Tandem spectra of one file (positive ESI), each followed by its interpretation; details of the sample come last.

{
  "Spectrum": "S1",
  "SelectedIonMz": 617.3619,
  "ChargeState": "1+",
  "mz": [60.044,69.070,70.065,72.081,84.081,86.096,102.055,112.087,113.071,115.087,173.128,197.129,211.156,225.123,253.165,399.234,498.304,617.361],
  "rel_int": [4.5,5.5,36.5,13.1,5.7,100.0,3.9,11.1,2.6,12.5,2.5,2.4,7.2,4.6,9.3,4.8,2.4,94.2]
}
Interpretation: Ion C26H49N8O9+, likely [M+H]+ of C26H48N8O9; structure open. Eluted at 3.8 min.
Peak formulas, by exact mass: 617.361 = C26H49N8O9+ (precursor); 225.123 = C11H17N2O3+; 211.156 = C10H19N4O+; 115.087 = C5H11N2O+; 112.087 = C5H10N3+; 86.096 = C5H12N+; 84.081 = C5H10N+; 72.081 = C4H10N+; 70.065 = C4H8N+; 69.070 = C5H9+; 60.044 = C2H6NO+

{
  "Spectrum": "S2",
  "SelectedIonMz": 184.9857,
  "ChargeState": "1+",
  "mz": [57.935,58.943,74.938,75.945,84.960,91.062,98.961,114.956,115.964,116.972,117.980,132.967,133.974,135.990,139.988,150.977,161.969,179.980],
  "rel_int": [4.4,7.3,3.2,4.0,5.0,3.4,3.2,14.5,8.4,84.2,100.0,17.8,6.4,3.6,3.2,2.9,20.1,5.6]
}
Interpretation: Likely inorganic or metal-containing ion. Eluted at 3.8 min.

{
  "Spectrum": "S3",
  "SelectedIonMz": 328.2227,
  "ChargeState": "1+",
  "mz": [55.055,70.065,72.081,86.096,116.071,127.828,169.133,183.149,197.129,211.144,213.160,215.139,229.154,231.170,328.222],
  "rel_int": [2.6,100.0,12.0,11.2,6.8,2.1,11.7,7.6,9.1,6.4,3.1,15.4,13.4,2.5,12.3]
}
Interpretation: Tentatively CCC(C)C(NC(=O)C1CCCN1C(=O)C(N)C(C)C)C(=O)O or a related isomer (C16H29N3O4, [M+H]+). Eluted at 3.8 min.
Chance of each structure for C16H29N3O4 [M+H]+: 0.28 Ile-Pro-Val, CCC(C)C(N)C(=O)N1CCCC1C(=O)NC(C(=O)O)C(C)C; 0.10 Leu-Pro-Val, CC(C)CC(N)C(=O)N1CCCC1C(=O)NC(C(=O)O)C(C)C; 0.03 CCC(C)C(NC(=O)C1CCCN1C(=O)C(N)C(C)C)C(=O)O; 0.59 none of these
Peak formulas, by exact mass: 328.222 = C16H30N3O4+ (precursor); 229.154 = C11H21N2O3+ (loss of C5H9NO); 215.139 = C10H19N2O3+; 211.144 = C11H19N2O2+; 197.129 = C10H17N2O2+; 183.149 = C10H19N2O+; 169.133 = C9H17N2O+; 116.071 = C5H10NO2+; 86.096 = C5H12N+; 72.081 = C4H10N+; 70.065 = C4H8N+

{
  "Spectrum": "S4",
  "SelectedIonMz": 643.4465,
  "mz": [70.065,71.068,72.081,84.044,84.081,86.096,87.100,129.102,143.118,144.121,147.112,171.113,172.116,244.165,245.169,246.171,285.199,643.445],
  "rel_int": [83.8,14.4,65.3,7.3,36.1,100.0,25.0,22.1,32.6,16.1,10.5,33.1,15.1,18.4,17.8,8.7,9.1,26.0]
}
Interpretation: Fragments with one fitting formula: 171.113 C8H15N2O2+, 147.112 C6H15N2O2+, 143.118 C7H15N2O+, 129.102 C6H13N2O+, 86.096 C5H12N+, 84.081 C5H10N+, 84.044 C4H6NO+, 72.081 C4H10N+, 70.065 C4H8N+. Eluted at 3.8 min.

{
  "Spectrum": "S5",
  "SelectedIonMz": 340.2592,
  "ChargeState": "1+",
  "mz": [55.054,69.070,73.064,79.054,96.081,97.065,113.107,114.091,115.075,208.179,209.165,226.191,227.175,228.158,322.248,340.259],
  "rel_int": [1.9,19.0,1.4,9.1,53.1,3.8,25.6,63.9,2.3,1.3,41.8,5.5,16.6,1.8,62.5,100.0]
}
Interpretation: Likely O=C1CCCCCNC(=O)CCCCCNC(=O)CCCCCN1 (C18H33N3O3, [M+H]+). Eluted at 3.9 min.
Chance of each structure for C18H33N3O3 [M+H]+: 0.75 O=C1CCCCCNC(=O)CCCCCNC(=O)CCCCCN1; 0.25 none of these
Peak formulas, by exact mass: 340.259 = C18H34N3O3+ (precursor); 322.248 = C18H32N3O2+ (loss of H2O); 227.175 = C12H23N2O2+; 226.191 = C12H24N3O+; 209.165 = C12H21N2O+; 114.091 = C6H12NO+; 113.107 = C6H13N2+; 97.065 = C6H9O+; 96.081 = C6H10N+; 79.054 = C6H7+; 69.070 = C5H9+

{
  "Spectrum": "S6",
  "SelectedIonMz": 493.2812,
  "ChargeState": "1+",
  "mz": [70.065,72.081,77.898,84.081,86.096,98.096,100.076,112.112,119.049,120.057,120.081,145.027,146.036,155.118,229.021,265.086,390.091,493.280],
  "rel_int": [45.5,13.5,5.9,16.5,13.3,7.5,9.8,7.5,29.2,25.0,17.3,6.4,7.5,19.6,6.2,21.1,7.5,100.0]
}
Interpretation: Tentative composition C28H37N4O4+. Eluted at 3.9 min.
Chance of each structure for C28H36N4O4 [M+H]+: 0.18 O=C1C2c3cc(ccc3OC2c2ccc(O)cc2)C2CC(O)=NCCCN1CCCCNCCCN2; 0.14 O=C1CC2NCCCNCCCCN(CCCN1)C(=O)C=Cc1ccc(O)c(c1)Oc1ccc2cc1; 0.04 O=C1CC2NCCCNCCCCN(CCCN1)C(=O)C1c3c(cccc32)OC1c1ccc(O)cc1; 0.64 none of these
Peak formulas, by exact mass: 493.280 = C28H37N4O4+ (precursor); 265.086 = C17H13O3+; 155.118 = C8H15N2O+; 146.036 = C9H6O2+•; 120.081 = C8H10N+; 120.057 = C8H8O+•; 119.049 = C8H7O+; 112.112 = C7H14N+; 100.076 = C5H10NO+; 98.096 = C6H12N+; 86.096 = C5H12N+; 84.081 = C5H10N+; 72.081 = C4H10N+; 70.065 = C4H8N+

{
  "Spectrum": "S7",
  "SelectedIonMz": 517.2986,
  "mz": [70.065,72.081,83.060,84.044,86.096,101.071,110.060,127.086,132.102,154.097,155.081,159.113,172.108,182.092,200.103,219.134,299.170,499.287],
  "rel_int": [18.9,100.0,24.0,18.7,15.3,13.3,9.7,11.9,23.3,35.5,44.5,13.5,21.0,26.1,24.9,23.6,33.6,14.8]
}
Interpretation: Ion C22H41N6O8+, likely [M+H]+ of C22H40N6O8; structure open. Eluted at 4.0 min.
Chance of each structure for C22H40N6O8 [M+H]+: 0.12 CC(C)CC(NC(=O)C(CO)NC(=O)C(NC(=O)C(C)NC(=O)C(N)CCC(N)=O)C(C)C)C(=O)O (in silico); 0.88 none of these
Peak formulas, by exact mass: 499.287 = C22H39N6O7+ (loss of H2O); 200.103 = C8H14N3O3+; 182.092 = C8H12N3O2+; 172.108 = C7H14N3O2+; 159.113 = C7H15N2O2+; 155.081 = C7H11N2O2+; 154.097 = C7H12N3O+; 132.102 = C6H14NO2+; 127.086 = C6H11N2O+; 110.060 = C6H8NO+; 101.071 = C4H9N2O+; 86.096 = C5H12N+; 84.044 = C4H6NO+; 83.060 = C4H7N2+; 72.081 = C4H10N+; 70.065 = C4H8N+

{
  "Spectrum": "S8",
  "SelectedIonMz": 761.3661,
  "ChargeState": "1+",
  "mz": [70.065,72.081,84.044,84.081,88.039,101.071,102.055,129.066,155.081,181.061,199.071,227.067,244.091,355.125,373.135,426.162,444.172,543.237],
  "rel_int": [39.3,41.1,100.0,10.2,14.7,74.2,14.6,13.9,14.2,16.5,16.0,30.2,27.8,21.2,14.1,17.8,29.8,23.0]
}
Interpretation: Tentative composition C31H53N8O14+. Eluted at 4.0 min.
Peak formulas, by exact mass: 543.237 = C17H35N8O12+; 426.162 = C17H24N5O8+; 244.091 = C7H12N6O4+•; 199.071 = C8H11N2O4+; 181.061 = C8H9N2O3+; 155.081 = C7H11N2O2+; 129.066 = C5H9N2O2+; 102.055 = C4H8NO2+; 101.071 = C4H9N2O+; 88.039 = C3H6NO2+; 84.081 = C5H10N+; 84.044 = C4H6NO+; 72.081 = C4H10N+; 70.065 = C4H8N+

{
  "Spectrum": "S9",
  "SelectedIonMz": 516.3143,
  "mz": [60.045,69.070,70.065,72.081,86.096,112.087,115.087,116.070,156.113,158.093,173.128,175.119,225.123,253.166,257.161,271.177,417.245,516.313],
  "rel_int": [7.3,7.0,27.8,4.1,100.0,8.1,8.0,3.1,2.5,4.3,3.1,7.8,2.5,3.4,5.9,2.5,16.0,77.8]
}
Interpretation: Ion C22H42N7O7+, likely [M+H]+ of C22H41N7O7; structure open. Eluted at 4.0 min.
Peak formulas, by exact mass: 516.313 = C22H42N7O7+ (precursor); 417.245 = C17H33N6O6+ (loss of C5H9NO); 257.161 = C11H21N4O3+; 175.119 = C6H15N4O2+; 158.093 = C6H12N3O2+; 115.087 = C5H11N2O+; 112.087 = C5H10N3+; 86.096 = C5H12N+; 72.081 = C4H10N+; 70.065 = C4H8N+; 69.070 = C5H9+; 60.045 = C2H6NO+

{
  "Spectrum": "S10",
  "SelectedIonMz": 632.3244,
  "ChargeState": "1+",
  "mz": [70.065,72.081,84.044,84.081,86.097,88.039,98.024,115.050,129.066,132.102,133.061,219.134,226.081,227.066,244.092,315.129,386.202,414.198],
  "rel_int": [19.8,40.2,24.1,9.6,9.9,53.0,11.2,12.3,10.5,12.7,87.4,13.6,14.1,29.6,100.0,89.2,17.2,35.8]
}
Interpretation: Ion C26H46N7O11+, likely [M+H]+ of C26H45N7O11; structure open. Eluted at 4.0 min.
Peak formulas, by exact mass: 244.092 = C9H14N3O5+; 227.066 = C9H11N2O5+; 226.081 = C9H12N3O4+; 219.134 = C9H19N2O4+; 133.061 = C4H9N2O3+; 132.102 = C6H14NO2+; 129.066 = C5H9N2O2+; 115.050 = C4H7N2O2+; 98.024 = C4H4NO2+; 88.039 = C3H6NO2+; 86.097 = C5H12N+; 84.081 = C5H10N+; 84.044 = C4H6NO+; 72.081 = C4H10N+; 70.065 = C4H8N+

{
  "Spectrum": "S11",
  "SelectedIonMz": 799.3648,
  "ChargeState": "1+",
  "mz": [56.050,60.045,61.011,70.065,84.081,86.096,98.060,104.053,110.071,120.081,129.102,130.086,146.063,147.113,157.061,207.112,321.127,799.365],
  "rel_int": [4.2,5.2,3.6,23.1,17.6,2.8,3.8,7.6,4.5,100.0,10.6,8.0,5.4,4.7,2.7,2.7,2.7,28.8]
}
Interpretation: Tentative composition C34H55N8O12S+. Eluted at 4.0 min.
Chance of each structure for C34H54N8O12S [M+H]+: 0.16 CSCCC(NC(C)=O)C(=O)NC(Cc1ccccc1)C(=O)NC(CO)C(=O)NC(CO)C(=O)NC(CO)C(=O)NC(C)C(=O)NC(CCCCN)C(=O)O (in silico); 0.84 none of these
Peak formulas, by exact mass: 799.365 = C34H55N8O12S+ (precursor); 147.113 = C6H15N2O2+; 146.063 = C6H12NOS+; 130.086 = C6H12NO2+; 129.102 = C6H13N2O+; 120.081 = C8H10N+; 110.071 = C5H8N3+; 104.053 = C4H10NS+; 84.081 = C5H10N+; 70.065 = C4H8N+; 60.045 = C2H6NO+; 56.050 = C3H6N+

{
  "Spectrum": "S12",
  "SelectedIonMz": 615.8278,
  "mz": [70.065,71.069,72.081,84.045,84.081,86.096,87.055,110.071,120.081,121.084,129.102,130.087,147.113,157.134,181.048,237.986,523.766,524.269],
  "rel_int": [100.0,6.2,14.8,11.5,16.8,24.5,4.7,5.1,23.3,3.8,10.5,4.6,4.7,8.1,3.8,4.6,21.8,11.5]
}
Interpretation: Fragments with one fitting formula: 157.134 C8H17N2O+, 129.102 C6H13N2O+, 120.081 C8H10N+, 86.096 C5H12N+, 84.081 C5H10N+, 84.045 C4H6NO+, 72.081 C4H10N+, 70.065 C4H8N+. Eluted at 4.0 min.

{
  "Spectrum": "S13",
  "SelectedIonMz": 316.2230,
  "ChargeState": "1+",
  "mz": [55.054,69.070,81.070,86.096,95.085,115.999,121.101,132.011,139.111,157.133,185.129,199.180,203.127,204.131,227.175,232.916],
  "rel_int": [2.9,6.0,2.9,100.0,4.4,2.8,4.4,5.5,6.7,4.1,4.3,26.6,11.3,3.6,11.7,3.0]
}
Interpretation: Ion C15H30N3O4+, likely [M+H]+ of C15H29N3O4; structure open. Eluted at 4.0 min.
Peak formulas, by exact mass: 227.175 = C12H23N2O2+ (loss of C3H7NO2); 203.127 = C10H19O4+; 199.180 = C11H23N2O+; 185.129 = C9H17N2O2+; 157.133 = C8H17N2O+; 139.111 = C9H15O+; 121.101 = C9H13+; 95.085 = C7H11+; 86.096 = C5H12N+; 69.070 = C5H9+

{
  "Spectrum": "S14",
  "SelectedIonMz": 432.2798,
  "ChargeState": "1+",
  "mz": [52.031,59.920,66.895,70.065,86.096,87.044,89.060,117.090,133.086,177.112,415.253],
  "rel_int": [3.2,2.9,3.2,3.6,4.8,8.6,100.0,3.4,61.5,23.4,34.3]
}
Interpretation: Likely Nonaethylene glycol, OCCOCCOCCOCCOCCOCCOCCOCCOCCO (C18H38O10, [M+NH4]+). Eluted at 4.0 min.
Chance of each structure for C18H38O10 [M+NH4]+: 0.87 Nonaethylene glycol, OCCOCCOCCOCCOCCOCCOCCOCCOCCO; 0.13 none of these
Peak formulas, by exact mass: 415.253 = C18H39O10+ (loss of NH3); 177.112 = C8H17O4+ (*CCOCCOCCOCCO); 133.086 = C6H13O3+ (*CCOCCOCCO); 89.060 = C4H9O2+ (*CCOCCO); 87.044 = C4H7O2+

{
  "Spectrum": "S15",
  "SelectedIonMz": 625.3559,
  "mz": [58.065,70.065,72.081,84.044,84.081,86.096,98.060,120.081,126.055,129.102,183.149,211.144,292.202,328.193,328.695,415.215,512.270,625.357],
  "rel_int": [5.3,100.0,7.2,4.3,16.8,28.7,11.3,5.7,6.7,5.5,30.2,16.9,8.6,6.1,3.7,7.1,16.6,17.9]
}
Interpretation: Ion C29H49N6O9+, likely [M+H]+ of C29H48N6O9; structure open. Eluted at 4.0 min.
Peak formulas, by exact mass: 625.357 = C29H49N6O9+ (precursor); 512.270 = C23H38N5O8+; 415.215 = C13H31N6O9+; 292.202 = C16H26N3O2+; 211.144 = C11H19N2O2+; 183.149 = C10H19N2O+; 129.102 = C6H13N2O+; 126.055 = C6H8NO2+; 120.081 = C8H10N+; 98.060 = C5H8NO+; 86.096 = C5H12N+; 84.081 = C5H10N+; 84.044 = C4H6NO+; 72.081 = C4H10N+; 70.065 = C4H8N+; 58.065 = C3H8N+

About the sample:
Source: Mus musculus
Acquired on: Q Exactive
Preparation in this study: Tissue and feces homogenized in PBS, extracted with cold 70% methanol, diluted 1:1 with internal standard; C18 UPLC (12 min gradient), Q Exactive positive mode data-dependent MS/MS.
Run details: genotype: Baat knockout; extract: 70% methanol; material: ileum
Project: BAAT knockout mouse metabolome
MassIVE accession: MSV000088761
